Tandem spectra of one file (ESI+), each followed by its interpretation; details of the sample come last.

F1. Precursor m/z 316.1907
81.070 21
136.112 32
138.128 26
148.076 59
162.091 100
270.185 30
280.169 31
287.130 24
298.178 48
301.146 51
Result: C19H26NO3+; most likely C19H25NO3 as [M+H]+. No structure assigned. Observed at 2.9 min.
Annotated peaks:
  81.070 = C6H9+
  136.112 = C9H14N+
  138.128 = C9H16N+
  148.076 = C9H10NO+
  162.091 = C10H12NO+
  270.185 = C18H24NO+ (CH2O2 lost)
  280.169 = C19H22NO+ (2 H2O lost)

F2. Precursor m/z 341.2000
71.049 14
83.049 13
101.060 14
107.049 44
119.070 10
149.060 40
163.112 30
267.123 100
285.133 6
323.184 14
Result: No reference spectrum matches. No confident formula. Fragments with one fitting formula: 119.070 C5H11O3+, 83.049 C5H7O+, 71.049 C4H7O+. Observed at 3.0 min.

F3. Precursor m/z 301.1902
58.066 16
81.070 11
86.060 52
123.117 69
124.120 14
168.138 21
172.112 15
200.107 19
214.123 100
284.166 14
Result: Ion formula probably C18H25N2O2+. This scan alone may not settle the call. Observed at 3.0 min.
Annotated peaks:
  58.066 = C3H8N+
  81.070 = C6H9+
  86.060 = C4H8NO+
  123.117 = C9H15+
  168.138 = C10H18NO+
  172.112 = C12H14N+
  200.107 = C13H14NO+
  214.123 = C14H16NO+ (C4H9NO lost)
  284.166 = C18H22NO2+ (NH3 lost)

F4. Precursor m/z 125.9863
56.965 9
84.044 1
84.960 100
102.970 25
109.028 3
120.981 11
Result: Reads as calcium adduct ion (CaC3H4NO2+). Observed at 3.0 min.

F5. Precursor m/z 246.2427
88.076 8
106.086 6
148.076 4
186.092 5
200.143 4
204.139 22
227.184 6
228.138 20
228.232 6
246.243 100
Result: Ion formula C14H32NO2+; adduct and structure open. Observed at 3.0 min.

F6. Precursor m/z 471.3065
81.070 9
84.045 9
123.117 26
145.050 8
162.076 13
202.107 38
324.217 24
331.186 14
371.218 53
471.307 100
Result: Ion formula probably C24H43N2O7+. Observed at 3.0 min.
Annotated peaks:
  81.070 = C6H9+
  84.045 = C4H6NO+
  123.117 = C9H15+
  145.050 = C6H9O4+
  162.076 = C6H12NO4+
  202.107 = C9H16NO4+
  324.217 = C18H30NO4+
  331.186 = C15H27N2O6+
  371.218 = C18H31N2O6+
  471.307 = precursor

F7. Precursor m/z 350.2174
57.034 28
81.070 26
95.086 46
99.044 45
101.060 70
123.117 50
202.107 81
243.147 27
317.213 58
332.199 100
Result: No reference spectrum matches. No confident formula. Fragments with one fitting formula: 123.117 C9H15+, 95.086 C7H11+, 81.070 C6H9+, 57.034 C3H5O+. Observed at 3.0 min.

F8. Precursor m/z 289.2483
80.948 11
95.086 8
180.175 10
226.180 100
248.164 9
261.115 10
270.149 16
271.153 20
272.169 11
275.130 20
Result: C15H33N2O3+; most likely C15H29NO3 as [M+NH4]+. No structure assigned. This scan alone may not settle the call. Observed at 3.0 min.
Annotated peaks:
  95.086 = C7H11+
  180.175 = C12H22N+
  226.180 = C13H24NO2+ (C2H9NO lost)
Ranked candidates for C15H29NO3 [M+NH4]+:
  0.04 CN(C)C(=O)CCCCCCCCCCCC(=O)O (in silico)
  0.04 CCNC(=O)CCCCCCCCCCCC(=O)O (in silico)
  0.03 N-Dodecanoyl-N-methylglycine, CCCCCCCCCCCC(=O)N(C)CC(=O)O
  0.03 Gly-C13:0, CCCCCCCCCCCCC(=O)NCC(=O)O
  0.86 other

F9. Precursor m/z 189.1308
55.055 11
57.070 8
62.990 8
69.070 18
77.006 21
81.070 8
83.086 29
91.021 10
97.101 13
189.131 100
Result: C10H21OS+; most likely C10H20OS as [M+H]+. No structure assigned. Observed at 3.1 min.
Annotated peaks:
  55.055 = C4H7+
  57.070 = C4H9+
  62.990 = CH3OS+
  69.070 = C5H9+
  77.006 = C2H5OS+
  81.070 = C6H9+
  83.086 = C6H11+
  91.021 = C3H7OS+ (C7H14 lost)
  97.101 = C7H13+ (C3H8OS lost)
  189.131 = precursor

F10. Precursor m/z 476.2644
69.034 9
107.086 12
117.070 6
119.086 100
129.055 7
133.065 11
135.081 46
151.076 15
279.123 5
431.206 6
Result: Ion formula probably C26H38NO7+. Observed at 3.1 min.
Annotated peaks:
  69.034 = C4H5O+
  107.086 = C8H11+
  117.070 = C9H9+
  119.086 = C9H11+
  129.055 = C6H9O3+
  133.065 = C9H9O+
  135.081 = C9H11O+
  151.076 = C9H11O2+
  279.123 = C15H19O5+
  431.206 = C24H31O7+ (C2H7N lost)

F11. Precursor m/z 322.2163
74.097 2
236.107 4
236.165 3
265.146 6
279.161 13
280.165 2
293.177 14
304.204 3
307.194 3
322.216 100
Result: Ion formula probably C22H28NO+. Observed at 3.1 min.
Annotated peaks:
  74.097 = C4H12N+
  236.107 = C16H14NO+ (C6H14 lost)
  265.146 = C18H19NO+•
  279.161 = C19H21NO+•
  293.177 = C20H23NO+•
  307.194 = C21H25NO+•
  322.216 = precursor
Ranked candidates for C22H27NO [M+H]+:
  0.06 sequifenadine, Cc1ccccc1C(O)(c1ccccc1C)C1CN2CCC1CC2
  0.05 6-butan-2-ylidene-N-ethyl-2,7,9-trimethylxanthen-3-amine, CCNc1cc2c(cc1C)C(C)=c1cc(C)c(=C(C)CC)cc1O2
  0.89 other

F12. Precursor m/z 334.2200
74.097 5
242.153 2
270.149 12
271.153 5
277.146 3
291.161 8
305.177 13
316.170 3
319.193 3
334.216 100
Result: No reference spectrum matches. No confident formula. Fragments with one fitting formula: 74.097 C4H12N+. Observed at 3.1 min.

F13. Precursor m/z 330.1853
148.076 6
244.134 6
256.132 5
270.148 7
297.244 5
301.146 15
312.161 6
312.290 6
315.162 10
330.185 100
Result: Ion formula probably C23H24NO+. Observed at 3.1 min.

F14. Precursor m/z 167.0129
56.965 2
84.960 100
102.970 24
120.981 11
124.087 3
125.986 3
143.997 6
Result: Reads as calcium adduct ion (CaC5H7N2O2+). Observed at 3.1 min.

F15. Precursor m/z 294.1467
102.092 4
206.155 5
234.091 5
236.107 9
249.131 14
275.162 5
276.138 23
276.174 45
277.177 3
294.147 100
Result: Ion formula C17H21NNaO2+; adduct and structure open. Another ion of the same compound would help confirm this. Observed at 3.1 min.

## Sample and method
Source given for the study: environmental samples
Instrument: Q Exactive
Preparation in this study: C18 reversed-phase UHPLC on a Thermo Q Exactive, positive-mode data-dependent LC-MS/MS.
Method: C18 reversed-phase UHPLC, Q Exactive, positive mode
Data set: EMP 500 Metabolomics
